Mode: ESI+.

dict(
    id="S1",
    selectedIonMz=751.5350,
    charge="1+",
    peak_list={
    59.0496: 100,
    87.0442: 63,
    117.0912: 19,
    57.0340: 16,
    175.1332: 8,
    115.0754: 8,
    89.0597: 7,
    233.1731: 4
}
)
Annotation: Tentative composition C40H77N2NaO7P+. This ion alone may not settle the call. (p = 0.51). RT = 7.5 min.
Peaks:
  m/z 57.0340 C3H5O+
  m/z 59.0496 C3H7O+
  m/z 87.0442 C4H7O2+
  m/z 115.0754 C6H11O2+
  m/z 117.0912 C6H13O2+
  m/z 175.1332 C9H19O3+

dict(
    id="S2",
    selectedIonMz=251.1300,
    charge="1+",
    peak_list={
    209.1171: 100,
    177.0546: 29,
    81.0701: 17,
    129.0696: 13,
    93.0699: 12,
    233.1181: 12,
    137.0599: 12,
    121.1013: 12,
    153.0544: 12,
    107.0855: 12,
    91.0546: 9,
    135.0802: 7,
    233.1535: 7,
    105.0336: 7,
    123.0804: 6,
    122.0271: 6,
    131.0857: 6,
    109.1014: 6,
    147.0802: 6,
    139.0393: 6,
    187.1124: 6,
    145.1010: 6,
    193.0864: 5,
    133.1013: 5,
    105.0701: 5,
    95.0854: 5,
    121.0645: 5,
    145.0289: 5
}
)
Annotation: By mass alone: 145.1010 C11H13+, 139.0393 C7H7O3+, 133.1013 C10H13+, 131.0857 C10H11+, 129.0696 C10H9+, 121.1013 C9H13+, 109.1014 C8H13+, 107.0855 C8H11+, 105.0701 C8H9+, 95.0854 C7H11+, 93.0699 C7H9+, 91.0546 C7H7+, 81.0701 C6H9+. Formula: undetermined. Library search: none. RT = 8.8 min

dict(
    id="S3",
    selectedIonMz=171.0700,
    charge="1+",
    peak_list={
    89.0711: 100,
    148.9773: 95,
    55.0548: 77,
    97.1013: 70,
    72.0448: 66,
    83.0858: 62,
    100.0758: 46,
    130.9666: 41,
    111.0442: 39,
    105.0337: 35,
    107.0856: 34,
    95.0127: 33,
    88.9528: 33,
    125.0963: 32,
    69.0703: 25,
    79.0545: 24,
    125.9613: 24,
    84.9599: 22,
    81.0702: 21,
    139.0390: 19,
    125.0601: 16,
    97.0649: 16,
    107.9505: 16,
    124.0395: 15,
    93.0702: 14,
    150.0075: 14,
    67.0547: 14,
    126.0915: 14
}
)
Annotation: By mass alone: 126.0915 C7H12NO+, 125.0963 C8H13O+, 107.0856 C8H11+, 100.0758 C5H10NO+, 97.1013 C7H13+, 97.0649 C6H9O+, 93.0702 C7H9+, 83.0858 C6H11+, 81.0702 C6H9+, 79.0545 C6H7+, 69.0703 C5H9+, 67.0547 C5H7+, 55.0548 C4H7+. Formula: undetermined. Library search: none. RT = 8.4 min

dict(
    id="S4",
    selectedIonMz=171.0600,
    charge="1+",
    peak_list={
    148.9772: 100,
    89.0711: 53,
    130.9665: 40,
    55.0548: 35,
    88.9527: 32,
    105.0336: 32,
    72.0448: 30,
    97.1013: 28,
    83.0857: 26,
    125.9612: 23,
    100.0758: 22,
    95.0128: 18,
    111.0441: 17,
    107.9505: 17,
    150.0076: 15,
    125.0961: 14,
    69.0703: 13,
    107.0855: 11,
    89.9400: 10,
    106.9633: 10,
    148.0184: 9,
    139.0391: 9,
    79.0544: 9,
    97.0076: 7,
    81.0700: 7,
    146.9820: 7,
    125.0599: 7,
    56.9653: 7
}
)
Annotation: By mass alone: 83.0857 C6H11+, 81.0700 C6H9+, 79.0544 C6H7+, 72.0448 C3H6NO+, 69.0703 C5H9+, 55.0548 C4H7+. Formula: undetermined. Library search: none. RT = 8.2 min

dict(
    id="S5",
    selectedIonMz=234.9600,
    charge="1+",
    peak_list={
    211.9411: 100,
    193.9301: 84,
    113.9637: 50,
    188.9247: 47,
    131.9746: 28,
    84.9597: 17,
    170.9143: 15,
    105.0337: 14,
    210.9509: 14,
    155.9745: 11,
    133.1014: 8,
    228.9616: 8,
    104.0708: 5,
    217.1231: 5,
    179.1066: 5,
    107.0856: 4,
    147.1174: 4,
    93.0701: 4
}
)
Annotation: Reads as inorganic or metal-containing ion. (p = 0.80). RT = 8.1 min

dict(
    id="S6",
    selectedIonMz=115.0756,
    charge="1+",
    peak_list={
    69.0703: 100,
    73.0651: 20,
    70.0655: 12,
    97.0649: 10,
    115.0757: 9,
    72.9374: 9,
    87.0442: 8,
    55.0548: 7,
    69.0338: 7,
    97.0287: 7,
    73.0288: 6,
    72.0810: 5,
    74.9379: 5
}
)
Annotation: Losses from the precursor: H2O to 97.0649, C2H2O to 73.0651, CH2O2 to 69.0703. By mass alone: 97.0649 C6H9O+, 87.0442 C4H7O2+, 73.0651 C4H9O+, 73.0288 C3H5O2+, 70.0655 C4H8N+, 69.0703 C5H9+, 69.0338 C4H5O+, 55.0548 C4H7+. Formula: undetermined. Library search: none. RT = 8.6 min

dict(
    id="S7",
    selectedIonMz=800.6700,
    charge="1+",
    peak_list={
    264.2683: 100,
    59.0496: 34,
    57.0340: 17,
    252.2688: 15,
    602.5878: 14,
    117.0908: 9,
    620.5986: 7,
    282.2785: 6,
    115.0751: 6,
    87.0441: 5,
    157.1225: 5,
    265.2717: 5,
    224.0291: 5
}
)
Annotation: By mass alone: 59.0496 C3H7O+, 57.0340 C3H5O+. Formula: undetermined. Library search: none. RT = 7.4 min

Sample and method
Species: Homo sapiens
Instrument: Q Exactive
Study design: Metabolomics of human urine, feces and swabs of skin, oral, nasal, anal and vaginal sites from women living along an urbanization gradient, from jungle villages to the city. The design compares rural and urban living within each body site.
Clinical group: healthy
Extract: methanol
Method: C18 positive ESI, Q Exactive
Material: urine
Data set: Amerindians UrbanizationGradient
